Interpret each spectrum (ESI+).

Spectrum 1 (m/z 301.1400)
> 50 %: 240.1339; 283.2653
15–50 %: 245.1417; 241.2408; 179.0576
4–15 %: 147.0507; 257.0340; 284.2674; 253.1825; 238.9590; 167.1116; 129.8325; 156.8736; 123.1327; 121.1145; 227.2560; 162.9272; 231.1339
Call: Tentative composition C16H22NaO4+. This scan alone may not settle the call. RT = 26.0 min

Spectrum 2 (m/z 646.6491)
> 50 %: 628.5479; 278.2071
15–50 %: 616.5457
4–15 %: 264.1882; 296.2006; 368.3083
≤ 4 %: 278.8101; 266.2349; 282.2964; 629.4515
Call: The ion is C43H84NO2+. This scan alone may not settle the call. Much of the strong signal is not assigned to this ion. RT = 25.5 min

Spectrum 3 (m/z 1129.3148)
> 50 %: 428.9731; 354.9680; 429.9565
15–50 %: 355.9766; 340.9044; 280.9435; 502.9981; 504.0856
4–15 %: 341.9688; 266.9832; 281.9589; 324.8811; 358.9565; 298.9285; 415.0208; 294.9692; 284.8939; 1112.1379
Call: Reads as siloxane background ion. This scan alone may not settle the call. (p = 0.93). RT = 25.4 min

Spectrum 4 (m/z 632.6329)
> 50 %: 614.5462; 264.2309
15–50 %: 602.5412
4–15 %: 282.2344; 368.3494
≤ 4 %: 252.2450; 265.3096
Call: The ion is C42H82NO2+. This scan alone may not settle the call. Much of the strong signal is not assigned to this ion. RT = 25.2 min

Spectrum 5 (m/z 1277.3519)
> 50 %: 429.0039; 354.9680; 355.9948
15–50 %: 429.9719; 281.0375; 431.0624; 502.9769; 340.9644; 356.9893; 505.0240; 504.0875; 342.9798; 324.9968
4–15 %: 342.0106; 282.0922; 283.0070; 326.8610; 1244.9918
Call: Reads as siloxane background ion. This scan alone may not settle the call. (p = 0.93). RT = 26.0 min

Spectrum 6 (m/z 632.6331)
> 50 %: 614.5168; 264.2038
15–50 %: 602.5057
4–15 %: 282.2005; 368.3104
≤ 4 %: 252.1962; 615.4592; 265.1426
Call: Reads as inorganic or metal-containing ion. This scan alone may not settle the call. (p = 0.78). RT = 25.4 min

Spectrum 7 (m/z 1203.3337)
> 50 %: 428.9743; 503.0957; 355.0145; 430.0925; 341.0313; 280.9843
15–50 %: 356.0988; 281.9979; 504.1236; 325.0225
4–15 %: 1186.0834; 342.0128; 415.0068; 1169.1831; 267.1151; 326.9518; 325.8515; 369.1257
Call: Reads as siloxane background ion. This scan alone may not settle the call. (p = 0.93). RT = 25.9 min

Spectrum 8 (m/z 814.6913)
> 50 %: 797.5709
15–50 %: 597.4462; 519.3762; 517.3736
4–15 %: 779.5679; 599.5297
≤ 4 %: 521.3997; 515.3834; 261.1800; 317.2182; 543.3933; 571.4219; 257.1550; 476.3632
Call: Tentative composition C51H92NO6+. This scan alone may not settle the call. Much of the strong signal is not assigned to this ion. RT = 25.6 min

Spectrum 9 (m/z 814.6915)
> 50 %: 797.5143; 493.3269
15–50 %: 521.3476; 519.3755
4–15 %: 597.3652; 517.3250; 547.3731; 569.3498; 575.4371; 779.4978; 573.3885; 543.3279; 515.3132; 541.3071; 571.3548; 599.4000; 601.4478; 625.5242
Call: The ion is C51H92NO6+. This scan alone may not settle the call. Much of the strong signal is not assigned to this ion. RT = 25.9 min

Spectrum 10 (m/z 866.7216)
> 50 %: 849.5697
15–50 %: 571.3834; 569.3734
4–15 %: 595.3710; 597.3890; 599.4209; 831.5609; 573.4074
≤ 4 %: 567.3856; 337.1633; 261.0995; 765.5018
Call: Tentative composition C55H96NO6+. This scan alone may not settle the call. Much of the strong signal is not assigned to this ion. RT = 25.8 min

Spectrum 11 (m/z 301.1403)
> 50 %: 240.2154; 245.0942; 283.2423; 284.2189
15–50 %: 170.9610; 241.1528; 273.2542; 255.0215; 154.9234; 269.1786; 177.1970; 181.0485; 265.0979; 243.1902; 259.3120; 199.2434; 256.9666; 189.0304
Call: Tentative composition C16H22NaO4+. RT = 25.5 min

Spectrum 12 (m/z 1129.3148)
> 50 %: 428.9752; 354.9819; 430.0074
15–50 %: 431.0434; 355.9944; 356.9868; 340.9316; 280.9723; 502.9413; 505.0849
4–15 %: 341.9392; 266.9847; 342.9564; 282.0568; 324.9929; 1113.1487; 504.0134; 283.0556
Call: Reads as siloxane background ion. This scan alone may not settle the call. (p = 0.93). RT = 25.4 min

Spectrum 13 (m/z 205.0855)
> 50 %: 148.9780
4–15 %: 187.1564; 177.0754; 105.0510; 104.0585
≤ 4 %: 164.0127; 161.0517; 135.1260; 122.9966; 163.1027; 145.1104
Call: The ion is C12H13O3+. This scan alone may not settle the call. Much of the strong signal is not assigned to this ion. RT = 25.8 min

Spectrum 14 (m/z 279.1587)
> 50 %: 149.0233 [C8H5O3+]
≤ 4 %: 279.1569 [C16H23O4+ precursor]; 238.2569
Call: Likely formula C16H22O4 ([M+H]+, ion C16H23O4+). Likely class: Benzene and substituted derivatives. This scan alone may not settle the call. (p = 0.90). RT = 25.4 min.
Ranked candidates for C16H22O4 [M+H]+: 30% Dibutyl phthalate, CCCCOC(=O)c1ccccc1C(=O)OCCCC; 6% Octyl hydrogen phthalate, CCCCCCCCOC(=O)c1ccccc1C(=O)O; 5% Diisobutyl phthalate, CC(C)COC(=O)c1ccccc1C(=O)OCC(C)C; 59% something else

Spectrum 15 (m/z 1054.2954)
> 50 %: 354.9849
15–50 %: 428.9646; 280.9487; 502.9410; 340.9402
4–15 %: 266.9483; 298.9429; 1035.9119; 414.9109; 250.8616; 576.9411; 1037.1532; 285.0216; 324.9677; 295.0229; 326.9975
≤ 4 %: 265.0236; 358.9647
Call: Reads as siloxane background ion. This scan alone may not settle the call. (p = 0.93). RT = 25.2 min

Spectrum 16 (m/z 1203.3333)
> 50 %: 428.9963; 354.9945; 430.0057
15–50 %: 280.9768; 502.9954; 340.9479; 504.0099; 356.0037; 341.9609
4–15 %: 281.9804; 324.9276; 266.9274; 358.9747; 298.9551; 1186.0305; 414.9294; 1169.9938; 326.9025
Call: Reads as siloxane background ion. This scan alone may not settle the call. (p = 0.93). RT = 25.7 min

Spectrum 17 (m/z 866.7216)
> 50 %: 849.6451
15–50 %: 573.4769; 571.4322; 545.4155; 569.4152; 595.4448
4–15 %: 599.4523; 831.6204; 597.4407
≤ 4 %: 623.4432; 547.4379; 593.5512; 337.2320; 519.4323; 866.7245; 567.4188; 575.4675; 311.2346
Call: Tentative composition C55H96NO6+. Much of the strong signal is not assigned to this ion. RT = 26.0 min

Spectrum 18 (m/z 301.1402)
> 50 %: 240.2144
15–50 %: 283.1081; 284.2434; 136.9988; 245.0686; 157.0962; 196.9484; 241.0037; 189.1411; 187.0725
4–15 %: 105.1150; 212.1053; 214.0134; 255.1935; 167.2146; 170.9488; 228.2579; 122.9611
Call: Tentative composition C16H22NaO4+. This scan alone may not settle the call. RT = 25.6 min

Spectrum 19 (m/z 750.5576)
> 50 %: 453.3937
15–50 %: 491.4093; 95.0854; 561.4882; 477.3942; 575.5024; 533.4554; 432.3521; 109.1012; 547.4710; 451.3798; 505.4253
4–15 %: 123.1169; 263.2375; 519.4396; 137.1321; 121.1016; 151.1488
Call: By mass alone: 137.1321 C10H17+, 123.1169 C9H15+, 121.1016 C9H13+, 109.1012 C8H13+, 95.0854 C7H11+. No formula scored well. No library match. RT = 25.7 min

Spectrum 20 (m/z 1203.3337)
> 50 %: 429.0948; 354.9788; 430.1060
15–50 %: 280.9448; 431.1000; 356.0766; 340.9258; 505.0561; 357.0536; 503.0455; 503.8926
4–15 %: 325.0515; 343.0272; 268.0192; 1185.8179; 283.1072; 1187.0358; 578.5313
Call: Reads as siloxane background ion. This scan alone may not settle the call. (p = 0.93). RT = 25.9 min

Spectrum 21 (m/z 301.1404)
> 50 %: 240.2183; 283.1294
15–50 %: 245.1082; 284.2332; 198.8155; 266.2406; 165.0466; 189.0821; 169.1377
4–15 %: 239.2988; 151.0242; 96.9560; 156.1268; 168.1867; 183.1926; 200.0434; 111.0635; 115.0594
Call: The ion is C16H22NaO4+. Another ion of the same compound would help confirm this. RT = 25.2 min

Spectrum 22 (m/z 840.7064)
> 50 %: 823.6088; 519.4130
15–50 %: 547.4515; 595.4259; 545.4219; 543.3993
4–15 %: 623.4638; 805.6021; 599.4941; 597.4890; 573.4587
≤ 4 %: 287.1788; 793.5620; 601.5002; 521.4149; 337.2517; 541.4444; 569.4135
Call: Tentative composition C53H94NO6+. Much of the strong signal is not assigned to this ion. RT = 25.9 min

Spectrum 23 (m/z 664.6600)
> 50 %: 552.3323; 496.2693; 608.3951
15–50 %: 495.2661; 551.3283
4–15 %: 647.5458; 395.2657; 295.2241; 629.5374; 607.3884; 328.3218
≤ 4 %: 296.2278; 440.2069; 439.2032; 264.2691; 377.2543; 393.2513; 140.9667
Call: Tentative composition C43H86NO3+. Much of the strong signal is not assigned to this ion. RT = 25.7 min

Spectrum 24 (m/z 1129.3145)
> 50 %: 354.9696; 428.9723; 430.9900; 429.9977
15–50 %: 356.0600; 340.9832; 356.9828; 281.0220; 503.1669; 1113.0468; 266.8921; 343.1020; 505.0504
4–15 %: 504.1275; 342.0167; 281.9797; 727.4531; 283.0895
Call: Reads as siloxane background ion. This scan alone may not settle the call. (p = 0.93). RT = 25.5 min

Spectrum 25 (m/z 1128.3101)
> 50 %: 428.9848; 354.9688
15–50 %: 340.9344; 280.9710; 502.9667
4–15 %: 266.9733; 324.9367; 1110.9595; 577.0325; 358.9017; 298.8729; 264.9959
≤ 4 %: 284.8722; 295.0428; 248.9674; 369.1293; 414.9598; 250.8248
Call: Reads as siloxane background ion. This scan alone may not settle the call. (p = 0.93). RT = 25.5 min

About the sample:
Sample origin: Homo sapiens
Instrument: LTQ Velos ETD
Study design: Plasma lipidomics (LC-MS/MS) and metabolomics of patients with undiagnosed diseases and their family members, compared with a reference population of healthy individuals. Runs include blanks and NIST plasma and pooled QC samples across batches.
Method: LC-MS/MS lipidomics, positive mode
Clinical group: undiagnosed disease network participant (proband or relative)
Material: blood plasma
Title: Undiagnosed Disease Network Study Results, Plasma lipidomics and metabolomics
